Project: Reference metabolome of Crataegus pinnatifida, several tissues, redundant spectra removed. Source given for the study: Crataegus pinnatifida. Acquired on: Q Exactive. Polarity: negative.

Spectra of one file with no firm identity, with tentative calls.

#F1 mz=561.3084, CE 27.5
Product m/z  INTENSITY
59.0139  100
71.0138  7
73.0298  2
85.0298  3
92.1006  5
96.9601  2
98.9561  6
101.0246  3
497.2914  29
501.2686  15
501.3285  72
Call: By mass alone: 71.0138 C3H3O2-, 59.0139 C2H3O2-.

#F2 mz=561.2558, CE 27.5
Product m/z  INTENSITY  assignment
55.0190  3
59.0139  65  C2H3O2-
71.0139  48  C3H3O2-
73.0295  16  C3H5O2-
83.0141  3
85.0296  11  C4H5O2-
89.0245  70  C3H5O3-
95.0140  4
99.0089  22  C4H3O3-
101.0244  30  C4H5O3-
113.0246  16  C5H5O3-
119.0350  10  C4H7O4-
125.0245  5  C6H5O3-
131.0350  8  C5H7O4-
149.0456  17  C5H9O5-
161.0454  4  C6H9O5-
189.1290  7  C13H17O-
191.0563  9  C7H11O6-
233.0667  3
293.0871  5  C11H17O9-
369.1911  3
501.2353  100  C24H37O11- loss of C2H4O2
Call: Likely formula C24H38O11 ([M+CH3COO]-, ion C26H41O13-).

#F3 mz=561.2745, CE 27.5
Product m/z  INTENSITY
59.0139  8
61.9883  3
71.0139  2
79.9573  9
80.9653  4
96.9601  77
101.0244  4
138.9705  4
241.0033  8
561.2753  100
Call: By mass alone: 59.0139 C2H3O2-. Ranked ion formulas (unconfirmed): C28H41N4O6S- 0.13.

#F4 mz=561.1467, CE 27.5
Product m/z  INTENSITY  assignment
105.0345  2
133.0296  6  C8H5O2-
177.0195  100  C9H5O4-
339.0728  28  C15H15O9-
Call: Ion formula probably C23H29O16-.

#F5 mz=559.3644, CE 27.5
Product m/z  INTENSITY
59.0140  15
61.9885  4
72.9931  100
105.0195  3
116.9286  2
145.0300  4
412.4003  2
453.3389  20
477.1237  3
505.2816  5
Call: Ranked ion formulas (unconfirmed): C33H51O7- 0.80. If right, neutral C33H52O7, [M-H]-. Under C33H51O7-: fragment formulas: 453.3389 C30H45O3-, 72.9931 C2HO3-, 59.0140 C2H3O2-.

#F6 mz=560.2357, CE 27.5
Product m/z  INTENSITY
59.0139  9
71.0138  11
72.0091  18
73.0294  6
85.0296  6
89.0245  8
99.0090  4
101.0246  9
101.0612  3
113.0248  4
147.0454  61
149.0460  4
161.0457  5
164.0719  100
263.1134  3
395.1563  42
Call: Ranked ion formulas (unconfirmed): C25H38NO13- 0.66. Under C25H38NO13-: main product ions: 395.1563 C16H27O11-, 164.0719 C9H10NO2-, 161.0457 C6H9O5-, 147.0454 C9H7O2-, 101.0246 C4H5O3-, 89.0245 C3H5O3-, 85.0296 C4H5O2-, 73.0294 C3H5O2-, 72.0091 C2H2NO2-, 71.0138 C3H3O2-, 59.0139 C2H3O2-.

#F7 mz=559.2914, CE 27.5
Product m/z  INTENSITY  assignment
59.0139  100  C2H3O2-
64.9246  13
85.0297  33  C4H5O2-
145.0296  19  C9H5O2-
161.0600  17  C10H9O2-
183.1277  13
435.7889  14
513.2872  80  C30H41O7- loss of CH2O2
Call: Ion formula probably C31H43O9-.

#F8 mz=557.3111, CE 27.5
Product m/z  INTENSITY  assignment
59.0139  27  C2H3O2-
61.9883  25
71.0139  19  C3H3O2-
73.0297  4  C3H5O2-
84.0167  3
85.0297  5  C4H5O2-
87.0088  3  C3H3O3-
89.0246  5  C3H5O3-
93.0348  15  C6H5O-
101.0248  5  C4H5O3-
113.0251  7  C5H5O3-
133.0303  3  C8H5O2-
149.0247  5  C8H5O3-
164.0470  5
166.9469  3
173.0454  13  C7H9O5-
184.8415  3
191.0558  6  C7H11O6-
223.0618  4  C11H11O5-
291.7825  4
521.3334  70  C26H49O10- loss of HCl
557.3094  100  precursor
Call: Ion formula probably C26H50ClO10-.

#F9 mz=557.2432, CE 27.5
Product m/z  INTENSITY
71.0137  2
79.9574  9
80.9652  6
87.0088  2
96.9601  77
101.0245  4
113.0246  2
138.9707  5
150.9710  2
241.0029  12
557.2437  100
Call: Ranked ion formulas (unconfirmed): C27H41O10S- 0.43.

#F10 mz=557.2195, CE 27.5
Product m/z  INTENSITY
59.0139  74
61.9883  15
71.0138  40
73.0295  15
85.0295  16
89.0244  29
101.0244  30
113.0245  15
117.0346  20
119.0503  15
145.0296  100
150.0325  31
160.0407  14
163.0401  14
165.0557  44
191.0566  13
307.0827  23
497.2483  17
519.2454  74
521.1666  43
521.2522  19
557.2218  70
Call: By mass alone: 113.0245 C5H5O3-, 101.0244 C4H5O3-, 89.0244 C3H5O3-, 85.0295 C4H5O2-, 73.0295 C3H5O2-, 71.0138 C3H3O2-, 59.0139 C2H3O2-. Often a marker: 113.0245 (hexuronic acid or hexose fragment), 89.0244 (lactate); isomers are possible.

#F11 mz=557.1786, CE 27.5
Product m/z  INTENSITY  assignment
58.0062  2
59.0140  100  C2H3O2-
61.9885  6
71.0139  5  C3H3O2-
87.0089  48  C3H3O3-
89.0247  8  C3H5O3-
96.9603  17
101.0245  5  C4H5O3-
103.0038  42  C3H3O4-
121.0296  78  C7H5O2-
130.9987  35  C4H3O5-
134.0374  6
147.0453  2
160.0164  6
175.0400  7  C10H7O3-
191.0565  11  C7H11O6-
193.0505  4
253.0359  60  C11H9O7-
519.1713  6
Call: Ion formula probably C26H34ClO11-.

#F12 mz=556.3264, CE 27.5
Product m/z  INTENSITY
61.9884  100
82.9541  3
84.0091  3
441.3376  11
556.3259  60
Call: Ranked ion formulas (unconfirmed): C32H46NO7- 0.11.

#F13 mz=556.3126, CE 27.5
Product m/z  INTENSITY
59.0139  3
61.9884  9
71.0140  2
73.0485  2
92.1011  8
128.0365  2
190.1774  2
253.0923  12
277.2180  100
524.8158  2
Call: Ranked ion formulas (unconfirmed): C28H46NO10- 0.87. Under C28H46NO10-: fragment formulas: 277.2180 C18H29O2-, 253.0923 C9H17O8-.

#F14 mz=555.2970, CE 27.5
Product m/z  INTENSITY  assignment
59.0139  100  C2H3O2-
61.9883  9
473.3589  3
Call: Likely formula C32H44O8 ([M-H]-, ion C32H43O8-).

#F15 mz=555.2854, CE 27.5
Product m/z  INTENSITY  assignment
71.0140  10  C3H3O2-
78.9859  7  CH3O2S-
79.9574  11
80.9653  86  HO3S-
85.0298  5  C4H5O2-
87.0090  4  C3H3O3-
94.9809  18  CH3O3S-
101.0246  3
106.9810  5  C2H3O3S-
122.9759  3
125.0246  4  C6H5O3-
125.0972  6  C8H13O-
134.9760  7  C3H3O4S-
148.9917  8  C4H5O4S-
152.9864  8  C3H5O5S-
164.9863  14  C4H5O5S-
206.9968  4  C6H7O6S-
225.0076  19  C6H9O7S-
255.2322  5  C16H31O2-
299.0432  5
483.3331  5
555.2853  100  precursor
Call: A weak lead: SQMG 16:0, C25H48O11S, [M-H]-.

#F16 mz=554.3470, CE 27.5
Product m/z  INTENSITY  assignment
59.0139  19  C2H3O2-
78.9590  17  O3P-
80.9650  2
152.9960  3
168.0431  3
224.0698  8  C7H15NO5P-
255.2334  100  C16H31O2-
480.3105  49  C23H47NO7P- loss of C3H6O2
Call: Likely the lipid LPC 16:0 (C24H50NO7P, [M+CH3COO]-).

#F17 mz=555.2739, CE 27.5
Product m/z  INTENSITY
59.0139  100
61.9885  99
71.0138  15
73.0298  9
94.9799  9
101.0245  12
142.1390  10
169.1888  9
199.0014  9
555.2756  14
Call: By mass alone: 101.0245 C4H5O3-, 73.0298 C3H5O2-, 71.0138 C3H3O2-, 59.0139 C2H3O2-. Ranked ion formulas (unconfirmed): C27H43N2O8S- 0.39.

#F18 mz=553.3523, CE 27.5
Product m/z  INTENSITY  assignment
59.0139  21  C2H3O2-
60.9931  4  CHO3-
61.9884  4
99.0065  10
375.2692  2
391.3020  14  C28H39O- loss of C6H10O5
405.3181  2
407.3326  100  C29H43O- loss of C5H6O5
409.3489  5  C29H45O- loss of C5H4O5
427.3596  9
441.3378  3
453.3400  5
471.3501  11
491.3496  4
553.3522  71  precursor
Call: Ion formula probably C34H49O6-.

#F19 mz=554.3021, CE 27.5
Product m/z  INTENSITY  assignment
61.9884  49
78.9592  8
279.2335  100  C18H31O2-
472.3521  8
504.3112  28
Call: Ion formula probably C26H50ClNO7P-. Class: Glycerophospholipids.

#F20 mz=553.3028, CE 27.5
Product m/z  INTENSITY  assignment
59.0138  100  C2H3O2-
71.0138  5  C3H3O2-
85.0296  3
101.0245  4
113.0244  2
161.0456  3
493.2801  7  C27H41O8- loss of C2H4O2
Call: Ion formula probably C29H45O10-.

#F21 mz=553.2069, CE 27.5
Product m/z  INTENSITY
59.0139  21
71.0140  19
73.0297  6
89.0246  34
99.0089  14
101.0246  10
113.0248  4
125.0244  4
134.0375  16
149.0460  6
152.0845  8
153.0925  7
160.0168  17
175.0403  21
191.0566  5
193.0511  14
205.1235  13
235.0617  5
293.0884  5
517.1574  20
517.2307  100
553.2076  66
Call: Precursor loses HCl to 517.2307. By mass alone: 153.0925 C9H13O2-, 149.0460 C5H9O5-, 101.0246 C4H5O3-, 99.0089 C4H3O3-, 89.0246 C3H5O3-, 73.0297 C3H5O2-, 71.0140 C3H3O2-, 59.0139 C2H3O2-. Often a marker: 89.0246 (lactate); isomers are possible.

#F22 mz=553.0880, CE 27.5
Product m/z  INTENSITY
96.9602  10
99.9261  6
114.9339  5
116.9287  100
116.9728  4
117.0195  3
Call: Likely inorganic or metal-containing ion.
